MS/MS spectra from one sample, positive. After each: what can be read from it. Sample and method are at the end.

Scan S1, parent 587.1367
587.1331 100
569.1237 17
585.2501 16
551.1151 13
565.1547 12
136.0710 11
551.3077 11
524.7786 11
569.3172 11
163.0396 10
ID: Ion formula probably C26H28NaO14+. A better scan would help confirm this. Elutes at 2.7 min.

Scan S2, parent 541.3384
541.3381 100 C30H45N4O5+ (precursor)
191.0701 31 C11H11O3+
377.2544 7 C20H33N4O3+
163.0738 6 C8H9N3O+•
277.1910 6 C16H25N2O2+
192.0740 5
151.0730 5 C7H9N3O+•
248.1231 4 C9H18N3O5+
360.2259 4 C20H30N3O3+
459.2641 4 C29H35N2O3+
ID: Ion C30H45N4O5+, likely [M+H]+ of C30H44N4O5; structure open. (p = 0.84). Elutes at 2.5 min.

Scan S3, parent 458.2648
458.2644 100 C25H36N3O5+ (precursor)
206.1158 20
315.1315 16 C17H19N2O4+
456.2143 14
86.0975 9 C5H12N+
439.1863 9
428.2169 8 C23H30N3O5+
276.2032 7
441.2529 6
222.1059 5
ID: Ion C25H36N3O5+, likely [M+H]+ of C25H35N3O5; structure open. A better scan would help confirm this. (p = 0.80). Elutes at 2.6 min.

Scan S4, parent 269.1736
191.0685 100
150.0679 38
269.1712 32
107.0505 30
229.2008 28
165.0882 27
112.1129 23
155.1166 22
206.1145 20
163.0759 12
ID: Ion formula probably C15H25O4+. A better scan would help confirm this. Much of the strong signal is not assigned to this ion. Elutes at 2.5 min.

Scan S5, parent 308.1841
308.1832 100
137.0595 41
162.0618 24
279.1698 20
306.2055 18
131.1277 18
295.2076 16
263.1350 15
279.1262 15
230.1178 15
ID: Ion formula probably C17H26NO4+. Much of the strong signal is not assigned to this ion. Elutes at 2.6 min.

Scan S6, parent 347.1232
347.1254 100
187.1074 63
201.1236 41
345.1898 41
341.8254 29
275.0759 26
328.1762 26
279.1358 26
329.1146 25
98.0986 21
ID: Ion formula probably C17H19N2O6+. A better scan would help confirm this. Elutes at 2.4 min.

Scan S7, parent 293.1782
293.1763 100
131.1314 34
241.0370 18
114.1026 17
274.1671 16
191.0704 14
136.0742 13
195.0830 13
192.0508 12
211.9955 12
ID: No formula scored well. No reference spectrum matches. Elutes at 2.5 min.

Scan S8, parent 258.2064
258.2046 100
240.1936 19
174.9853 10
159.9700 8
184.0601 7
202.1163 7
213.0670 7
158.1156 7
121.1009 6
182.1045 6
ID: Ion formula probably C14H28NO3+. Elutes at 2.7 min.

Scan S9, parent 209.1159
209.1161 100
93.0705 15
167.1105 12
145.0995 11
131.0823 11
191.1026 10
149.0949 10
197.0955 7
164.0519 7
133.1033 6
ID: The ion is C12H17O3+. Elutes at 2.6 min.

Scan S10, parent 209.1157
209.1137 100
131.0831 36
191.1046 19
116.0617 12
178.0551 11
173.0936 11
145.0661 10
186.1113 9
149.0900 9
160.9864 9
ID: Losses from the precursor: H2O to 191.1046. No formula scored well. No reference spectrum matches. Elutes at 2.6 min.

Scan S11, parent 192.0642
146.0592 100 C9H8NO+
192.0633 31 C10H10NO3+ (precursor)
174.0545 26 C10H8NO2+
128.0487 10 C9H6N+
147.0618 9
132.0454 5
175.0564 3
118.0627 1
174.0823 1
ID: [M+H]+ of C10H9NO3, probably (2-oxo-2,3-dihydro-1H-indol-3-yl)acetic acid, O=C(O)CC1C(O)=Nc2ccccc21. (p = 0.78). Elutes at 2.5 min.
Structure candidates for C10H9NO3 [M+H]+, most likely first: (2-oxo-2,3-dihydro-1H-indol-3-yl)acetic acid, O=C(O)CC1C(O)=Nc2ccccc21, p=0.78; 4-hydroxy-1,2-dihydroquinoline-2-carboxylic acid, O=C(O)C1C=C(O)c2ccccc2N1, p=0.03; none of these, p=0.19

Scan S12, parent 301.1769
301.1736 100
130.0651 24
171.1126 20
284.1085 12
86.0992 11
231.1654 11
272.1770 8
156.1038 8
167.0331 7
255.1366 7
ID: Losses from the precursor: C2H6O to 255.1366. No formula scored well. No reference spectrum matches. Elutes at 2.4 min.

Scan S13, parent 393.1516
393.1496 100 C16H21N6O6+ (precursor)
216.0843 49 C7H12N4O4+•
300.1074 40 C14H14N5O3+
240.0873 16
217.0863 9
120.0813 8 C8H10N+
325.2095 7
230.1000 7 C8H14N4O4+•
227.0950 6
86.0996 6
ID: Ion formula probably C16H21N6O6+. A better scan would help confirm this. (p = 0.73). Elutes at 2.4 min.
Structure candidates for C16H20N6O6 [M+H]+, most likely first: COC(=O)NC(C(=O)OC)C(O)Cc1c(C)nc2n(C)c3nc[nH]c3c(=O)n12, p=0.34; none of these, p=0.66

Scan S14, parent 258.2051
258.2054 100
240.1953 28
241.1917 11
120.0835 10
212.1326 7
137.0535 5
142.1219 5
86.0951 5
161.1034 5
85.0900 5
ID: Ion C14H28NO3+, likely [M+H]+ of C14H27NO3; structure open. Elutes at 2.7 min.

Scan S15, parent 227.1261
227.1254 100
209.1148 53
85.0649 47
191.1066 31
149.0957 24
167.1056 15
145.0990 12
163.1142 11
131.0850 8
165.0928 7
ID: Losses from the precursor: 2 H2O to 191.1066, C2H4O2 to 167.1056. No formula scored well. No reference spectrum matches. Elutes at 2.6 min.

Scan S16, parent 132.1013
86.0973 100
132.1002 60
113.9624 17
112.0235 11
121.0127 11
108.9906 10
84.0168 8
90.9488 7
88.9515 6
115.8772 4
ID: Losses from the precursor: CH2O2 to 86.0973. By mass alone: 86.0973 C5H12N+. Possible markers: 86.0973 (leucine or isoleucine immonium). Formula candidates: C6H14NO2+ 0.22. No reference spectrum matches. Elutes at 2.7 min.

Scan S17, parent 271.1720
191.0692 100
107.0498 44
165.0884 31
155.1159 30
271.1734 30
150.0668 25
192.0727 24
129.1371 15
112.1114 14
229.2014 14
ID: By mass alone: 112.1114 C7H14N+. No formula scored well. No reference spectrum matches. Elutes at 2.5 min.

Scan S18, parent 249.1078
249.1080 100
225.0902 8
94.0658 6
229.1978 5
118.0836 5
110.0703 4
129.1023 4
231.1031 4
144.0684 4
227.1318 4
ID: By mass alone: 94.0658 C6H8N+. No formula scored well. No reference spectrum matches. Elutes at 2.6 min.

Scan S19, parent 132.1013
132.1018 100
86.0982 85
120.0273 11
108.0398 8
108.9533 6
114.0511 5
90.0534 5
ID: The ion is C6H14NO2+. Elutes at 2.6 min.

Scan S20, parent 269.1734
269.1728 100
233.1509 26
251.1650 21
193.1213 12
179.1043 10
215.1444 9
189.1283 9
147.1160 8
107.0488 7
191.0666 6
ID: By mass alone: 147.1160 C11H15+. No formula scored well. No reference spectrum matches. Elutes at 2.5 min.

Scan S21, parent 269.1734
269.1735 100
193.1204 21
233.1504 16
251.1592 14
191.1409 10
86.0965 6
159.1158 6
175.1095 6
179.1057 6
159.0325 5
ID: By mass alone: 86.0965 C5H12N+. Possible markers: 86.0965 (leucine or isoleucine immonium). No formula scored well. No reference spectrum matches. Elutes at 2.4 min.

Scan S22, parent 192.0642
146.0593 100 C9H8NO+
192.0640 46 C10H10NO3+ (precursor)
174.0535 44
147.0624 10
128.0497 7 C9H6N+
175.0551 5
132.0426 3
133.1007 2
174.0164 2
129.0508 2
ID: Ion C10H10NO3+, likely [M+H]+ of C10H9NO3; structure open. A better scan would help confirm this. (p = 0.89). Elutes at 2.5 min.
Structure candidates for C10H9NO3 [M+H]+, most likely first: (2-oxo-2,3-dihydro-1H-indol-3-yl)acetic acid, O=C(O)CC1C(O)=Nc2ccccc21, p=0.31; none of these, p=0.69

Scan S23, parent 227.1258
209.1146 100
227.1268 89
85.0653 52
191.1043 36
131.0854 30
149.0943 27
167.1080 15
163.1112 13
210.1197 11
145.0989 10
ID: The ion is C12H19O4+. A better scan would help confirm this. Elutes at 2.6 min.

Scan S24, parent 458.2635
458.2629 100 C25H36N3O5+ (precursor)
206.1159 25 C12H16NO2+
315.1348 14 C17H19N2O4+
222.1093 13 C7H16N3O5+
277.1941 9 C21H25+
293.1826 9
310.2073 7
439.1785 5
294.2106 4 C20H26N2+•
207.1260 4 C12H17NO2+•
ID: Ion formula probably C25H36N3O5+. A better scan would help confirm this. (p = 0.81). Elutes at 2.6 min.

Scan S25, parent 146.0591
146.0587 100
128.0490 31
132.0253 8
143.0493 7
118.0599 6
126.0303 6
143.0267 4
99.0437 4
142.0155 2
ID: The ion is C9H8NO+. May be an in-source fragment. Elutes at 2.5 min.

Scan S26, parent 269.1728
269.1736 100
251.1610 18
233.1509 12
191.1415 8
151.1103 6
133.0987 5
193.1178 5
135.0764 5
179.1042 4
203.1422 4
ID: Ion formula probably C15H25O4+. Elutes at 2.4 min.

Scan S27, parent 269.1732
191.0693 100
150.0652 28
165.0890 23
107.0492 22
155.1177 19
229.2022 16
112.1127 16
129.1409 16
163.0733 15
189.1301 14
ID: Ion formula probably C15H25O4+. A better scan would help confirm this. Much of the strong signal is not assigned to this ion. Elutes at 2.5 min.

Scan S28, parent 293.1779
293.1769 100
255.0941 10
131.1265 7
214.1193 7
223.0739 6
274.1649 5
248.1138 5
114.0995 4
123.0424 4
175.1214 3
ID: Losses from the precursor: C6H10O5 to 131.1265. No formula scored well. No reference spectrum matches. Elutes at 2.5 min.

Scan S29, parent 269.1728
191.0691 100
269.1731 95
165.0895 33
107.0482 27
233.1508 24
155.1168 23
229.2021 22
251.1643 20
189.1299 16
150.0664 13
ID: Losses from the precursor: H2O to 251.1643. No formula scored well. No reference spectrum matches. Elutes at 2.5 min.

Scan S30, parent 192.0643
146.0596 100 C9H8NO+
174.0536 30 C10H8NO2+
192.0651 26 C10H10NO3+ (precursor)
128.0491 15 C9H6N+
147.0631 6
132.0453 4
176.0605 2
132.9532 1
135.0397 1
139.0634 1
ID: [M+H]+ of C10H9NO3, probably (2-oxo-2,3-dihydro-1H-indol-3-yl)acetic acid, O=C(O)CC1C(O)=Nc2ccccc21. Likely class: Indoles and derivatives. (p = 0.78). Elutes at 2.5 min.
Structure candidates for C10H9NO3 [M+H]+, most likely first: (2-oxo-2,3-dihydro-1H-indol-3-yl)acetic acid, O=C(O)CC1C(O)=Nc2ccccc21, p=0.78; 4-hydroxy-1,2-dihydroquinoline-2-carboxylic acid, O=C(O)C1C=C(O)c2ccccc2N1, p=0.03; none of these, p=0.19

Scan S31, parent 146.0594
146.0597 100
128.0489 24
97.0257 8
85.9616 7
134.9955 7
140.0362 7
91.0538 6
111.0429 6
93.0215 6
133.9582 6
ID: The ion is C9H8NO+. Elutes at 2.5 min.

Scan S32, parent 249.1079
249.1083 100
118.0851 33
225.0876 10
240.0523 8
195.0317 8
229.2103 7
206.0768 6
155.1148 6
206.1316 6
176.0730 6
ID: By mass alone: 118.0851 C5H12NO2+. No formula scored well. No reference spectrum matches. Elutes at 2.6 min.

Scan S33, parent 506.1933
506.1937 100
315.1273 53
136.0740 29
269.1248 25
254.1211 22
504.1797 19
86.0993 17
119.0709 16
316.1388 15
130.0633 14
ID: By mass alone: 119.0709 C5H11O3+. No formula scored well. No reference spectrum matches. Elutes at 2.5 min.

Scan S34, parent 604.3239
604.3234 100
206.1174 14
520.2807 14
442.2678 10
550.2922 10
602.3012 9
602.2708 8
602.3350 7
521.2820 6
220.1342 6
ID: Losses from the precursor: 3 H2O to 550.2922. No formula scored well. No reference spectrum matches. Elutes at 2.7 min.

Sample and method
Sample origin: Mus musculus
Instrument: maXis
Study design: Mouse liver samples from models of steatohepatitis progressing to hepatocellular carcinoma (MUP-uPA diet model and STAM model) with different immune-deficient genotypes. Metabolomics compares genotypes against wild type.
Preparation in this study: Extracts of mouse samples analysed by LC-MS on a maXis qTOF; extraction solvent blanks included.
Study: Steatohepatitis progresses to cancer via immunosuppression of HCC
